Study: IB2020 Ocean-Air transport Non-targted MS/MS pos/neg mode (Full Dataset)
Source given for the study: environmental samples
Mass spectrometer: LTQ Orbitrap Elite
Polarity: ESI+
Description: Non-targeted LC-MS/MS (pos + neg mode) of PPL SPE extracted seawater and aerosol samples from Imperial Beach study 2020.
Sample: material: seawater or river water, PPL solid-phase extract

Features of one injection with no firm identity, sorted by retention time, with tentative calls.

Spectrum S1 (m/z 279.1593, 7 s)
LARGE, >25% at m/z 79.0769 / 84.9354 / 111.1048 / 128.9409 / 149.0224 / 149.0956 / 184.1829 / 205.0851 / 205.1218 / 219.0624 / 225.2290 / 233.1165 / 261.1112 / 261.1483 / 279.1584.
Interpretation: Ion C16H23O4+, likely [M+H]+ of C16H22O4; structure open.

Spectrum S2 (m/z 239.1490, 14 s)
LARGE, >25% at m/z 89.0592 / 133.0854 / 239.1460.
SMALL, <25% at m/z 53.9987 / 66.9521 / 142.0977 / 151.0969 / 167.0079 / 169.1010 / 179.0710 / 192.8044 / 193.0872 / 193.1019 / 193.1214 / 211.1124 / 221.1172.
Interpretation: [M+H]+ of C10H22O6, probably pentaethylene glycol, OCCOCCOCCOCCOCCO. Likely class: Organooxygen compounds. A better scan would help confirm this.
Peak formulas, by exact mass: 89.0592 = C4H9O2+ (piece *CCOCCO); 239.1460 = C10H23O6+ (precursor)
Possible structures for C10H22O6 [M+H]+ (probability): pentaethylene glycol, OCCOCCOCCOCCOCCO: 0.83; other: 0.17

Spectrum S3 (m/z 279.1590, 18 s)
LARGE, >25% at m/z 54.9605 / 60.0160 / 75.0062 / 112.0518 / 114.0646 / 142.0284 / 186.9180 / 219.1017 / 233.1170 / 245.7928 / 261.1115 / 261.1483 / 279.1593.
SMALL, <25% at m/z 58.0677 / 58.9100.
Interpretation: Ion formula probably C16H23O4+.

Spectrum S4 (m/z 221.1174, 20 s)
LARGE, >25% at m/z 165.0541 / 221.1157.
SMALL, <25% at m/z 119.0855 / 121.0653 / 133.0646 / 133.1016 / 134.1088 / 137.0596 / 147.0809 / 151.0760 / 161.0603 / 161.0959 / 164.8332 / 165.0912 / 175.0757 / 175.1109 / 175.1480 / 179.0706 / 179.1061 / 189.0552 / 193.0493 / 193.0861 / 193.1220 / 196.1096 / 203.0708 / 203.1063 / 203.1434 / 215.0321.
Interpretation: Ion C13H17O3+, likely [M+H]+ of C13H16O3; structure open. A better scan would help confirm this.
Peak formulas, by exact mass: 119.0855 = C9H11+; 133.0646 = C9H9O+ (C4H8O2 lost); 137.0596 = C8H9O2+ (C5H8O lost); 161.0959 = C11H13O+ (C2H4O2 lost); 165.0541 = C9H9O3+ (C4H8 lost); 165.0912 = C10H13O2+ (C3H4O lost); 175.1109 = C12H15O+ (CH2O2 lost); 179.1061 = C11H15O2+ (C2H2O lost); 193.1220 = C12H17O2+ (CO lost); 203.1063 = C13H15O2+ (H2O lost); 221.1157 = C13H17O3+ (precursor)

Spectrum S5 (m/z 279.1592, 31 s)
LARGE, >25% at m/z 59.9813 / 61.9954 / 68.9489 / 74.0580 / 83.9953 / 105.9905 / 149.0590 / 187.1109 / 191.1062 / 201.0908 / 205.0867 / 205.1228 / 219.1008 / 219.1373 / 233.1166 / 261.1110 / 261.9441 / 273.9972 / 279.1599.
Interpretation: The ion is C16H23O4+.

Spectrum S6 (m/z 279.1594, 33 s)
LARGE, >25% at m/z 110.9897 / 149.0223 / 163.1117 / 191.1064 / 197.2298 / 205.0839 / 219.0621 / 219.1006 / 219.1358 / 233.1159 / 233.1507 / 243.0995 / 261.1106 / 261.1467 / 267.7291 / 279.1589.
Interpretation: The ion is C16H23O4+. A better scan would help confirm this.

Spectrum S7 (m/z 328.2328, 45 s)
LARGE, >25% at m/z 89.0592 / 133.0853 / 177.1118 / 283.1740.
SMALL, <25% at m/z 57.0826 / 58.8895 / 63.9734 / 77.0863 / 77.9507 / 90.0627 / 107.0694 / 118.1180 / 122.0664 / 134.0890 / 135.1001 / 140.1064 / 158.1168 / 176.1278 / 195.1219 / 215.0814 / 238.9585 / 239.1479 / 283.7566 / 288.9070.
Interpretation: Ion formula probably C14H34NO7+.
Peak formulas, by exact mass: 89.0592 = C4H9O2+; 107.0694 = C4H11O3+; 158.1168 = C8H16NO2+; 176.1278 = C8H18NO3+; 177.1118 = C8H17O4+; 195.1219 = C8H19O5+; 239.1479 = C10H23O6+ (C4H11NO lost); 283.1740 = C12H27O7+ (C2H7N lost)

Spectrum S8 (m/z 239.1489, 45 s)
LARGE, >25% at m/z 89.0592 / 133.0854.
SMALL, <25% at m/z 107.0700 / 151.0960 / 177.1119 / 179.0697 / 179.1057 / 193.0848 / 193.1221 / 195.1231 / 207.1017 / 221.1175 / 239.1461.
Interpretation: Tentatively pentaethylene glycol, OCCOCCOCCOCCOCCO (C10H22O6, [M+H]+). Likely class: Organooxygen compounds.
Peak formulas, by exact mass: 89.0592 = C4H9O2+; 107.0700 = C4H11O3+; 151.0960 = C6H15O4+ (C4H8O2 lost); 177.1119 = C8H17O4+ (C2H6O2 lost); 239.1461 = C10H23O6+ (precursor)
Possible structures for C10H22O6 [M+H]+ (probability): pentaethylene glycol, OCCOCCOCCOCCOCCO: 0.60; other: 0.40

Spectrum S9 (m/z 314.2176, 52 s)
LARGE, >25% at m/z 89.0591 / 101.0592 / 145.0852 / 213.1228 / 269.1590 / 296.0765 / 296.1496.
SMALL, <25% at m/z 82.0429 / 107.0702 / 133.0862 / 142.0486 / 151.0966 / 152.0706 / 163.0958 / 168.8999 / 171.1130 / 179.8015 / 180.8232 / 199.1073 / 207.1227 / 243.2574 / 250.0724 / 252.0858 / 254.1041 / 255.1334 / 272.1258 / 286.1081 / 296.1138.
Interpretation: Ion C13H32NO7+, likely [M+NH4]+ of C13H28O7; structure open. A better scan would help confirm this.
Peak formulas, by exact mass: 89.0591 = C4H9O2+; 101.0592 = C5H9O2+; 107.0702 = C4H11O3+; 145.0852 = C7H13O3+; 151.0966 = C6H15O4+; 152.0706 = C8H10NO2+; 163.0958 = C7H15O4+; 269.1590 = C11H25O7+ (C2H7N lost)

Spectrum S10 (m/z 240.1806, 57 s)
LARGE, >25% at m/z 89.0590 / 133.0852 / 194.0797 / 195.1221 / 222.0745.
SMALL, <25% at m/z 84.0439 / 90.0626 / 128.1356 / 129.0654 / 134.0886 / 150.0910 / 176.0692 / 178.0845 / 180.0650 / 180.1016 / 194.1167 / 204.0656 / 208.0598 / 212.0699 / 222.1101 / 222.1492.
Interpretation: Ion formula probably C10H26NO5+.

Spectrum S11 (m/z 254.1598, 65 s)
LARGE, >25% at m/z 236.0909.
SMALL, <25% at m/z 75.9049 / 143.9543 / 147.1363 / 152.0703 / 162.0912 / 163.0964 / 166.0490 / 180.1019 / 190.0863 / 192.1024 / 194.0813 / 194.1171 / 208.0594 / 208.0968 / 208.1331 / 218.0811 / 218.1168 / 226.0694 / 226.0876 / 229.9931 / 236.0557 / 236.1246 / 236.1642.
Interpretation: Ion formula probably C11H20N5O2+. A better scan would help confirm this.

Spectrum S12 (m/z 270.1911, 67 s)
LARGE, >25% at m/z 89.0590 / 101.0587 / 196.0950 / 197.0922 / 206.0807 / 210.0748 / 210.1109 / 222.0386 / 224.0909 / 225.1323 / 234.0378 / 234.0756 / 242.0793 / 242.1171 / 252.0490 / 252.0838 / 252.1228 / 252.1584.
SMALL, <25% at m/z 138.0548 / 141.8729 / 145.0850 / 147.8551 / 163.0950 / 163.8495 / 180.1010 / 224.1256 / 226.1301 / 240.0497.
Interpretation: Precursor loses C2H7N to 225.1323. No confident formula. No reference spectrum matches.

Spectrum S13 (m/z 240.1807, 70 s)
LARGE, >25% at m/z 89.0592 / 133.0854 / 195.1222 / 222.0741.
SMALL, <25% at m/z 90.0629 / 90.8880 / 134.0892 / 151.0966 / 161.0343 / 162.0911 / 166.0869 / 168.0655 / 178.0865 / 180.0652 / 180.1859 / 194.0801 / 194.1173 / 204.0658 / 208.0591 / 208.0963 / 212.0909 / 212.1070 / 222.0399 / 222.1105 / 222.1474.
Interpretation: Tentatively 3,6,9,12-Tetraoxatetradecan-1-ol, CCOCCOCCOCCOCCO (C10H22O5, [M+NH4]+).
Peak formulas, by exact mass: 89.0592 = C4H9O2+; 151.0966 = C6H15O4+ (C4H11NO lost); 195.1222 = C8H19O5+ (C2H7N lost)
Possible structures for C10H22O5 [M+NH4]+ (probability): 3,6,9,12-Tetraoxatetradecan-1-ol, CCOCCOCCOCCOCCO: 0.61; other: 0.39

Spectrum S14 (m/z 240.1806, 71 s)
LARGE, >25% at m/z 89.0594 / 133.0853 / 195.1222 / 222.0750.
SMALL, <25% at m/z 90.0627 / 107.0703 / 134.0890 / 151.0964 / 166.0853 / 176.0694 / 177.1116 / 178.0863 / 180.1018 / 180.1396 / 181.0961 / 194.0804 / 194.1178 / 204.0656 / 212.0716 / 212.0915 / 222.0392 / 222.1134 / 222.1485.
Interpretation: Tentatively 3,6,9,12-Tetraoxatetradecan-1-ol, CCOCCOCCOCCOCCO (C10H22O5, [M+NH4]+).

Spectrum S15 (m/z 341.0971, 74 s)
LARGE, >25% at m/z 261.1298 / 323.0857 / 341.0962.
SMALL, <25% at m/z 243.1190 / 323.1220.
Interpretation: Ion formula probably C10H23NaO9P+.
Peak formulas, by exact mass: 243.1190 = C10H20NaO5+ (H3PO4 lost); 261.1298 = C10H22NaO6+ (HPO3 lost); 323.0857 = C10H21NaO8P+ (H2O lost); 341.0962 = C10H23NaO9P+ (precursor)
Possible structures for C10H23O9P [M+Na]+ (probability): O=P(O)(O)OCCOCCOCCOCCOCCO (in silico): 0.10; other: 0.90

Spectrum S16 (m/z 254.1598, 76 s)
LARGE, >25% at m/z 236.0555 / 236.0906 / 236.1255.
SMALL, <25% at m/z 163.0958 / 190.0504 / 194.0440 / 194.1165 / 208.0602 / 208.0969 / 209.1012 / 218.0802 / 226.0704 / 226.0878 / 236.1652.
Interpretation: Ion formula probably C11H20N5O2+. A better scan would help confirm this.

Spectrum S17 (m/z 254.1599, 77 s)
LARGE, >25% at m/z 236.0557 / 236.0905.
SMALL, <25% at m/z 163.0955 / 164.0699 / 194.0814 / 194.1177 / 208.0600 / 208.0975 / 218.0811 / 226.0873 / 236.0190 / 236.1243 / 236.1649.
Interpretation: Ion formula probably C11H20N5O2+. A better scan would help confirm this.

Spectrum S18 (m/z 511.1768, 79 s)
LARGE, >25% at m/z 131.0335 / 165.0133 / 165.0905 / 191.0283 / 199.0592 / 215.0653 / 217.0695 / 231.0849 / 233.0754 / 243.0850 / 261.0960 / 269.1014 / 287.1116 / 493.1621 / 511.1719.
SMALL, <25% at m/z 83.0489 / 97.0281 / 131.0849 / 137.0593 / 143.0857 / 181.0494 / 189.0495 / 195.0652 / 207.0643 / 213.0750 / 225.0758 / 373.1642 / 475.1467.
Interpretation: Formula candidates: C19H31N2O14+ (93% of fragment height). Under C19H31N2O14+: fragments: 493.1621 C19H29N2O13+, 287.1116 C13H19O7+, 269.1014 C13H17O6+, 261.0960 C11H17O7+, 243.0850 C11H15O6+, 233.0754 C8H13N2O6+, 231.0849 C10H15O6+, 217.0695 C9H13O6+, 215.0653 C8H11N2O5+, 213.0750 C10H13O5+, 207.0643 C11H11O4+, 199.0592 C9H11O5+, 195.0652 C10H11O4+, 191.0283 C5H7N2O6+, 189.0495 C6H9N2O5+, 181.0494 C9H9O4+, 165.0905 C10H13O2+, 165.0133 C3H5N2O6+, 143.0857 C11H11+, 137.0593 C8H9O2+, 131.0849 C10H11+, 131.0335 C5H7O4+, 97.0281 C5H5O2+, 83.0489 C5H7O+. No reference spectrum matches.

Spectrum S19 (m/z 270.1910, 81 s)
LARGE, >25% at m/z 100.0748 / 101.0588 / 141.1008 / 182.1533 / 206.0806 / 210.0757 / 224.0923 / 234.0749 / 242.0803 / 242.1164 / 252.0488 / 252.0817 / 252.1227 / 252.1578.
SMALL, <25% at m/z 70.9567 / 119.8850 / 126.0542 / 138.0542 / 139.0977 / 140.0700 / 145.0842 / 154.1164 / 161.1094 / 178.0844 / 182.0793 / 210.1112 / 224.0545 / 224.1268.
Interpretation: No confident formula. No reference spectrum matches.
